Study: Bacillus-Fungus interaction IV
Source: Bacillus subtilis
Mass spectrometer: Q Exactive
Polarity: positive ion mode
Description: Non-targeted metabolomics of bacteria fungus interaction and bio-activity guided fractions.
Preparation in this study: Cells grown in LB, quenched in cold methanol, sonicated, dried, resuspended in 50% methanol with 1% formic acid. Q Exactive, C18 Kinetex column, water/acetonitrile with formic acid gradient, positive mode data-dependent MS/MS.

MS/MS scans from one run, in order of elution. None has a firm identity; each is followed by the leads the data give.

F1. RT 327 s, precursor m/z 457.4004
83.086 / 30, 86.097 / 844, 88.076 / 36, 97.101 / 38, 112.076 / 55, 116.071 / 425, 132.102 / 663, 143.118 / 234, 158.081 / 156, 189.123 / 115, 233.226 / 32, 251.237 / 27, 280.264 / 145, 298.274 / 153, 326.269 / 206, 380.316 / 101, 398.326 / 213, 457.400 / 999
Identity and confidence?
The ion is C26H53N2O4+. A better scan would help confirm this.
Fragment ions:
  86.097 C5H12N+
  88.076 C4H10NO+
  97.101 C7H13+
  112.076 C6H10NO+
  116.071 C5H10NO2+
  132.102 C6H14NO2+
  143.118 C7H15N2O+
  158.081 C7H12NO3+
  189.123 C8H17N2O3+
  280.264 C18H34NO+
  298.274 C18H36NO2+
  326.269 C19H36NO3+
  380.316 C23H42NO3+ (loss of C3H11NO)
  398.326 C23H44NO4+ (loss of C3H9N)
  457.400 precursor

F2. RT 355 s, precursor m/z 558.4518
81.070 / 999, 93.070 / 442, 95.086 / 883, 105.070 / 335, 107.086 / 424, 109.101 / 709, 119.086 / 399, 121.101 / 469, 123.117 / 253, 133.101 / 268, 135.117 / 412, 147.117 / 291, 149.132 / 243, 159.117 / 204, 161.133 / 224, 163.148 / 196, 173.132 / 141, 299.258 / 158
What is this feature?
C35H60NO4+; most likely C35H56O4 as [M+NH4]+. No structure assigned.
Fragment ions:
  81.070 C6H9+
  93.070 C7H9+
  95.086 C7H11+
  105.070 C8H9+
  107.086 C8H11+
  109.101 C8H13+
  119.086 C9H11+
  121.101 C9H13+
  123.117 C9H15+
  133.101 C10H13+
  135.117 C10H15+
  147.117 C11H15+
  149.132 C11H17+
  159.117 C12H15+
  161.133 C12H17+
  163.148 C12H19+
  173.132 C13H17+
  299.258 C18H35O3+

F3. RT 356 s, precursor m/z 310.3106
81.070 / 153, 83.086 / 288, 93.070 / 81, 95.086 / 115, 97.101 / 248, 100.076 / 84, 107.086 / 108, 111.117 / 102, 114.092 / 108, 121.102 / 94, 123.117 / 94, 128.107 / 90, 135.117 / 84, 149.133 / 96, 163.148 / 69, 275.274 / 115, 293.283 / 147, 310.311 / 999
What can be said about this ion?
Probably FA 20:1 amide, C20H39NO, as [M+H]+.
Fragment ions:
  81.070 C6H9+
  83.086 C6H11+
  93.070 C7H9+
  95.086 C7H11+
  97.101 C7H13+
  100.076 C5H10NO+
  107.086 C8H11+
  111.117 C8H15+
  114.092 C6H12NO+
  121.102 C9H13+
  123.117 C9H15+
  128.107 C7H14NO+
  135.117 C10H15+
  149.133 C11H17+
  163.148 C12H19+
  275.274 C20H35+ (loss of H2O + NH3)
  293.283 C20H37O+ (loss of NH3)
  310.311 precursor

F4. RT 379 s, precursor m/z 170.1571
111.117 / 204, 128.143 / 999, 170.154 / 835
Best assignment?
C10H20NO+; most likely C10H19NO as [M+H]+. No structure assigned.
Fragment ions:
  111.117 C8H15+ (loss of C2H5NO)
  128.143 C8H18N+ (loss of C2H2O)
  170.154 precursor

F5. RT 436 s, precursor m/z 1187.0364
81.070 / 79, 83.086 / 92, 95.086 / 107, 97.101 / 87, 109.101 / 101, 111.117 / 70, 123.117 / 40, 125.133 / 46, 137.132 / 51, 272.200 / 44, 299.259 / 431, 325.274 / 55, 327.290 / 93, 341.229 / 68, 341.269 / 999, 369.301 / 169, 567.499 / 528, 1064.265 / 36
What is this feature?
Tentative composition C70H140NO12+.
Fragment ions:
  81.070 C6H9+
  83.086 C6H11+
  95.086 C7H11+
  97.101 C7H13+
  109.101 C8H13+
  111.117 C8H15+
  123.117 C9H15+
  125.133 C9H17+
  137.132 C10H17+
  272.200 C18H26NO+
  299.259 C18H35O3+
  325.274 C20H37O3+
  327.290 C20H39O3+
  341.229 C26H29+
  341.269 C20H37O4+
  369.301 C22H41O4+

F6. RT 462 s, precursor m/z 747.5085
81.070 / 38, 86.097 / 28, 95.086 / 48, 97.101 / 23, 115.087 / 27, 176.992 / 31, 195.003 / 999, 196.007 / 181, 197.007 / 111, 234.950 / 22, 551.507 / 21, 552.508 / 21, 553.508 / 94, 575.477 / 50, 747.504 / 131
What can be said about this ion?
Tentative composition C38H75NaO10P+.

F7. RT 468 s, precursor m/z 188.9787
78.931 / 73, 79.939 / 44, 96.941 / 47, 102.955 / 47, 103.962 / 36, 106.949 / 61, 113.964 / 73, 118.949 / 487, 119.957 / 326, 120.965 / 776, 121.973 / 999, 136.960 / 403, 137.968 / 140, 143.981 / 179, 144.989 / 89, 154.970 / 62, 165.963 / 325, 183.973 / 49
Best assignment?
Reads as inorganic or metal-containing ion.

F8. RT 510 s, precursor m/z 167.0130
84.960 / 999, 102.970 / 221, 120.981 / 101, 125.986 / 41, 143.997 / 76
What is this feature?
Reads as inorganic or metal-containing ion.
